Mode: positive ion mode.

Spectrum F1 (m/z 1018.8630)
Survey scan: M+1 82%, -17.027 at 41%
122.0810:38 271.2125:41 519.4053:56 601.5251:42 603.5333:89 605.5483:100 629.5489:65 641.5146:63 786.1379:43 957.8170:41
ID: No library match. Formula: undetermined. Fragments with one fitting formula: 122.0810 C4H12NO3+. RT = 615 s Collision energy 35.

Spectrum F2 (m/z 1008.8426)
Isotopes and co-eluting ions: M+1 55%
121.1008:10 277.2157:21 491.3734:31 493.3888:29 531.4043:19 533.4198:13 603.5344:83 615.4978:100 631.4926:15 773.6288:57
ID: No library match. Formula: undetermined. Fragments with one fitting formula: 121.1008 C9H13+. RT = 596 s Collision energy 35.

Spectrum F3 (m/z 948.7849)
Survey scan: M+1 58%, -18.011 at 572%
95.0852:25[C7H11+] 109.1008:19[C8H13+] 121.1008:19[C9H13+] 339.2894:21[C21H39O3+] 493.3889:55[C30H53O5+] 519.4044:16[C32H55O5+] 531.4045:27[C33H55O5+] 603.5345:100[C39H71O4+] 615.4976:39[C39H67O5+] 631.4924:24[C39H67O6+]
ID: Tentative composition C57H106NO9+. RT = 598 s Collision energy 35.

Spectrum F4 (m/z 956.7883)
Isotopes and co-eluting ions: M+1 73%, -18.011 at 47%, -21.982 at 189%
107.0853:39[C8H11+] 109.1009:40[C8H13+] 121.1009:37[C9H13+] 135.1164:32[C10H15+] 601.5179:71[C39H69O4+] 603.5317:75[C39H71O4+] 623.5038:34[C41H67O4+] 627.5341:100[C41H71O4+] 639.4974:62[C41H67O5+] 905.7567:78
ID: Tentative composition C59H106NO8+. This scan alone may not settle the call. RT = 610 s Collision energy 35.

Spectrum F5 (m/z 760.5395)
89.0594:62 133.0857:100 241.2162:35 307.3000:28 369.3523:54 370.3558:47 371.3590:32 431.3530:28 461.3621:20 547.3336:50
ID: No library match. Formula: undetermined. Fragments with one fitting formula: 133.0857 C6H13O3+, 89.0594 C4H9O2+. Often a marker: 133.0857 (polyethylene glycol unit), 89.0594 (polyethylene glycol unit); isomers are possible. The spectrum may be mixed. RT = 591 s Collision energy 35.

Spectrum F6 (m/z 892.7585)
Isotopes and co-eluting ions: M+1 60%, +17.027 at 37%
95.0852:26[C7H11+] 109.1008:17[C8H13+] 135.1163:19[C10H15+] 261.2207:25[C18H29O+] 277.2156:37[C18H29O2+] 559.4712:17[C36H63O4+] 563.5026:100[C36H67O4+] 575.4667:27[C36H63O5+] 599.5029:20 615.4967:26
ID: Likely formula C54H98O8 ([M+NH4]+, ion C54H102NO8+). Class: Glycerolipids. RT = 611 s Collision energy 35.

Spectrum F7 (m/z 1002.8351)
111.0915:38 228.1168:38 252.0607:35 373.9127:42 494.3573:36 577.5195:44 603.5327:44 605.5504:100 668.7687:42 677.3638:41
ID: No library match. Formula: undetermined. Fragments with one fitting formula: 111.0915 C6H11N2+. RT = 609 s Collision energy 35.

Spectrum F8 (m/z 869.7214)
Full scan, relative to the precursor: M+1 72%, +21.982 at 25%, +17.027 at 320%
135.1163:17[C10H15+] 179.1426:56[C12H19O+] 277.2158:74[C18H29O2+] 351.2527:15[C21H35O4+] 575.5029:100[C37H67O4+] 587.4666:53[C37H63O5+] 589.4824:70[C37H65O5+] 613.4823:85[C39H65O5+] 615.4980:50[C39H67O5+] 869.7151:47[C55H97O7+ precursor]
ID: Tentative composition C55H97O7+. RT = 614 s Collision energy 35.

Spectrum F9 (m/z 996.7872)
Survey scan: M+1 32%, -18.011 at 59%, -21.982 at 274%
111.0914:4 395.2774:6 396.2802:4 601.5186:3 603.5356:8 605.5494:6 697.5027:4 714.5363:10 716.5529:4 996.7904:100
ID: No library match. Formula: undetermined. Fragments with one fitting formula: 111.0914 C6H11N2+. RT = 587 s Collision energy 35.

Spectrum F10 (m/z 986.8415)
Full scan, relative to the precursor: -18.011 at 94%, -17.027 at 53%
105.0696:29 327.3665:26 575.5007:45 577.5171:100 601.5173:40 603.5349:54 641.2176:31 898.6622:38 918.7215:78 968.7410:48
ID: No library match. Formula: undetermined. Fragments with one fitting formula: 105.0696 C8H9+. RT = 594 s Collision energy 35.

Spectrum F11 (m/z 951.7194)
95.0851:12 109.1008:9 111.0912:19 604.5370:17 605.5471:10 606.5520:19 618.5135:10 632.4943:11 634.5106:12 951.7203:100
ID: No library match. Formula: undetermined. Fragments with one fitting formula: 111.0912 C6H11N2+, 109.1008 C8H13+, 95.0851 C7H11+. The spectrum may be mixed. RT = 588 s Collision energy 35.

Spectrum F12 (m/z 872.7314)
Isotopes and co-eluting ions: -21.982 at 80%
179.1426:35[C12H19O+] 277.2161:50[C18H29O2+] 561.4866:100[C36H65O4+] 573.4507:34[C36H61O5+] 575.4655:30[C36H63O5+] 587.4661:18[C37H63O5+] 601.4810:18[C38H65O5+] 603.5361:25 613.4797:47[C39H65O5+] 616.4977:22
ID: Likely formula C54H94O7 ([M+NH4]+, ion C54H98NO7+). Class: Glycerolipids. RT = 601 s Collision energy 35.

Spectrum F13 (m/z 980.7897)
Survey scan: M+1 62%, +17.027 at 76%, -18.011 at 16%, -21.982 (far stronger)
111.0914:36 277.2162:18[C18H29O2+] 491.3734:49[C30H51O5+] 493.3891:24[C30H53O5+] 531.4037:21 577.5189:100[C37H69O4+] 589.4823:34[C37H65O5+] 601.5183:20[C39H69O4+] 615.4979:76[C39H67O5+] 747.6131:95[C46H83O7+]
ID: Tentative composition C59H107NNaO8+. This ion alone may not settle the call. RT = 606 s Collision energy 35.

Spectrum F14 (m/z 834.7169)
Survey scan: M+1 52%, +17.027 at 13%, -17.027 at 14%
89.0595:63 133.0856:68 523.4716:83[C33H63O4+] 537.4474:43 545.4576:36 549.4871:79[C35H65O4+] 562.4534:53 563.4626:100 590.4876:36[C37H66O5+•] 591.4937:63
ID: Tentative composition C51H96NO7+. RT = 617 s Collision energy 35.

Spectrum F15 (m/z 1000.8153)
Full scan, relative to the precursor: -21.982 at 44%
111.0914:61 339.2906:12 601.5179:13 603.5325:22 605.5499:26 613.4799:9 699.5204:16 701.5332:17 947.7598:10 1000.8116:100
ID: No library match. Formula: undetermined. Fragments with one fitting formula: 111.0914 C6H11N2+. RT = 604 s Collision energy 35.

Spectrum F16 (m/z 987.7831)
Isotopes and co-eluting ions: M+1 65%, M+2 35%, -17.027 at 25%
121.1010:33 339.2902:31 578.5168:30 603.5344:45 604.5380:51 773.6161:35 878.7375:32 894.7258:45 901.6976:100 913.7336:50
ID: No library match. Formula: undetermined. Fragments with one fitting formula: 121.1010 C9H13+. RT = 593 s Collision energy 35.

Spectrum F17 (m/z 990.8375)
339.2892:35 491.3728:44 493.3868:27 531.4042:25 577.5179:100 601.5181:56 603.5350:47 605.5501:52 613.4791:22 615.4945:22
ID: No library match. Formula: undetermined. RT = 609 s Collision energy 35.

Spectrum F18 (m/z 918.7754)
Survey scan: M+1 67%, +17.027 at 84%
95.0852:39[C7H11+] 121.1009:35[C9H13+] 261.2209:43[C18H29O+] 277.2156:48[C18H29O2+] 589.5183:100[C38H69O4+] 599.5010:35[C39H67O4+] 601.4826:37[C38H65O5+] 615.4975:45[C39H67O5+] 855.7342:41 867.7429:37
ID: Tentative composition C56H104NO8+. RT = 613 s Collision energy 35.

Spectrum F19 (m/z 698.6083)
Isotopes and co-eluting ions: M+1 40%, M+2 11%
81.0697:7[C6H9+] 95.0854:8[C7H11+] 109.1010:9[C8H13+] 135.1166:9[C10H15+] 147.1167:15[C11H15+] 149.1323:6[C11H17+] 161.1323:15[C12H17+] 175.1480:7[C13H19+] 215.1792:5[C16H23+] 369.3520:100[C27H45+]
ID: Likely formula C45H76O4 ([M+NH4]+, ion C45H80NO4+). RT = 590 s Collision energy 35.

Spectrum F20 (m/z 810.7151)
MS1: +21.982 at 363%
109.1009:40[C8H13+] 264.2683:100[C18H34N+] 411.3107:41[C24H43O5+] 439.3423:45[C26H47O5+] 465.3571:61 467.3734:28[C28H51O5+] 493.3887:77 521.4551:47[C33H61O4+] 549.4868:50[C35H65O4+] 794.6865:27[C48H92NO7+ (CH4 lost)]
ID: Likely formula C49H95NO7 ([M+H]+, ion C49H96NO7+). This scan alone may not settle the call. RT = 596 s Collision energy 35.
Candidates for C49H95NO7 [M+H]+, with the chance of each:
  CCCCCCCCCCCCCC=CC(O)C(COC1CC(CO)C(O)C(O)C1O)NC(=O)CCCCCCCCCCCCCCCCCCCCCCC (in silico) (0.05)
  CCCCCCCCCCCCCC=CC(O)C(COC1OC(CO)C(O)C(O)C1C)NC(=O)CCCCCCCCCCCCCCCCCCCCCCC (in silico) (0.05)
  something else (0.90)

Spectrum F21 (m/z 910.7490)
219.1740:25[C15H23O+] 277.2158:37[C18H29O2+] 599.5029:35[C39H67O4+] 601.5184:33[C39H69O4+] 611.4664:29[C39H63O5+] 613.4821:74[C39H65O5+] 615.4978:17[C39H67O5+] 821.6240:10 822.6288:100 892.7061:48
ID: Tentative composition C57H100NO7+. Class: Glycerolipids. The spectrum may be mixed. RT = 602 s Collision energy 35.

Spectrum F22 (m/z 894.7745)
95.0852:78[C7H11+] 109.1009:53[C8H13+] 277.2154:51[C18H29O2+] 466.3293:48[C30H44NO3+] 533.4212:59 549.4888:70 577.5190:63[C37H69O4+] 597.4876:85 621.4705:76 877.7258:100
ID: Tentative composition C54H104NO8+. This scan alone may not settle the call. The spectrum may be mixed. RT = 586 s Collision energy 35.

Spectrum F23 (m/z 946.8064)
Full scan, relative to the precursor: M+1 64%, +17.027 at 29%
95.0853:30[C7H11+] 133.0856:34 293.2110:25[C18H29O3+] 339.2901:24[C24H37N+•] 491.3732:22[C30H51O5+] 603.5345:100[C39H71O4+] 615.4962:74[C39H67O5+] 631.4930:52[C39H67O6+] 773.6288:34[C48H85O7+] 931.6897:20
ID: Tentative composition C58H108NO8+. RT = 611 s Collision energy 35.

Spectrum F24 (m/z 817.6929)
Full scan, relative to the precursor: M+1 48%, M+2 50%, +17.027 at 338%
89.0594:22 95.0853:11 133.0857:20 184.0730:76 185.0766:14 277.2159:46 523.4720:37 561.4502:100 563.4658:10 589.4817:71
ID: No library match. Formula: undetermined. Fragments with one fitting formula: 133.0857 C6H13O3+, 95.0853 C7H11+, 89.0594 C4H9O2+. Often a marker: 133.0857 (polyethylene glycol unit), 89.0594 (polyethylene glycol unit); isomers are possible. RT = 605 s Collision energy 35.

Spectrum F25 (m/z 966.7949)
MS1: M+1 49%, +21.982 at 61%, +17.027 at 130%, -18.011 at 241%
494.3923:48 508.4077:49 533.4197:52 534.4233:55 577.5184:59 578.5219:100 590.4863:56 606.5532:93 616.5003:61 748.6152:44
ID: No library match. Formula: undetermined. RT = 591 s Collision energy 35.

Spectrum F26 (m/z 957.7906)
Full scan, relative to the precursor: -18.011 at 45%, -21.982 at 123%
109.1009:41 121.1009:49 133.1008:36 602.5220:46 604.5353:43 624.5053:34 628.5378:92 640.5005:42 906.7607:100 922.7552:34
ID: Tentative composition C59H106NO8+. What was isolated is the M+1 isotope of that ion. RT = 609 s Collision energy 35.

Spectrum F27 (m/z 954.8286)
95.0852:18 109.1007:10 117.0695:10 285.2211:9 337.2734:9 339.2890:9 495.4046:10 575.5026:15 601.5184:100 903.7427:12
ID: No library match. Formula: undetermined. Fragments with one fitting formula: 117.0695 C9H9+, 109.1007 C8H13+, 95.0852 C7H11+. The spectrum may be mixed. RT = 610 s Collision energy 35.

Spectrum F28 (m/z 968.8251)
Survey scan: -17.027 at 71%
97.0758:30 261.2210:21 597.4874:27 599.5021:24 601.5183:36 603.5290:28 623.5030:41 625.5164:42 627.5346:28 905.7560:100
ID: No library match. Formula: undetermined. Fragments with one fitting formula: 97.0758 C5H9N2+. RT = 615 s Collision energy 35.

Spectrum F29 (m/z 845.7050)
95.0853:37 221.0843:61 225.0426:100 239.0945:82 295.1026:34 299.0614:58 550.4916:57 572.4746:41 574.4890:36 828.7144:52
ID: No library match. Formula: undetermined. Fragments with one fitting formula: 95.0853 C7H11+. RT = 605 s Collision energy 35.

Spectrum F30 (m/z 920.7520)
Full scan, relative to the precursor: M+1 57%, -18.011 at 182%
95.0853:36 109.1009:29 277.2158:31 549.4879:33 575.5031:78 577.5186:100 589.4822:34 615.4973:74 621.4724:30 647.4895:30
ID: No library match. Formula: undetermined. Fragments with one fitting formula: 109.1009 C8H13+, 95.0853 C7H11+. RT = 599 s Collision energy 35.

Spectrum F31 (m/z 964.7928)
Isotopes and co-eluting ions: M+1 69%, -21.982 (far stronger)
121.1008:19[C9H13+] 133.0856:21 311.2364:22[C22H31O+] 577.5186:21[C37H69O4+] 601.5179:90[C39H69O4+] 603.5313:27 619.5275:27 647.5015:26[C41H68NaO4+] 649.5175:27[C41H70NaO4+] 929.7570:100
ID: Tentative composition C59H107NNaO7+. This ion alone may not settle the call. RT = 618 s Collision energy 35.

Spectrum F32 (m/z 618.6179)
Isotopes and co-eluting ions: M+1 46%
83.0854:3 89.0595:3 251.2559:3 264.2684:10[C18H34N+] 265.2718:13 266.2840:100[C18H36N+] 280.3002:4[C19H38N+] 284.2946:12[C18H38NO+] 354.3734:35[C23H48NO+] 602.6228:47
ID: Tentative composition C41H80NO2+. RT = 612 s Collision energy 35.

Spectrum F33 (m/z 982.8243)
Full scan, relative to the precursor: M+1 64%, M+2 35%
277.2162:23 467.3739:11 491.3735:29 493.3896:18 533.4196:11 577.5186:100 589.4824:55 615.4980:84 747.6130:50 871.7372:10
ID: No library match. Formula: undetermined. RT = 596 s Collision energy 35.

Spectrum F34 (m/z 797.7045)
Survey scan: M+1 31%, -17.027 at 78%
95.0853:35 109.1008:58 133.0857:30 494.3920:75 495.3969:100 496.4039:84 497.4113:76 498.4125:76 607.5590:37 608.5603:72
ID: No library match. Formula: undetermined. Fragments with one fitting formula: 133.0857 C6H13O3+, 109.1008 C8H13+, 95.0853 C7H11+. Often a marker: 133.0857 (polyethylene glycol unit); isomers are possible. RT = 599 s Collision energy 35.

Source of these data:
Species: Homo sapiens
MS platform: Obitrap ID-X Tribrid
Material: tibial bone
Method: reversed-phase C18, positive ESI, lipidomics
Clinical group: deceased body donor
Decomposition stage: Fresh
Time: 2-10 days (fresh, pre-placement)
Study: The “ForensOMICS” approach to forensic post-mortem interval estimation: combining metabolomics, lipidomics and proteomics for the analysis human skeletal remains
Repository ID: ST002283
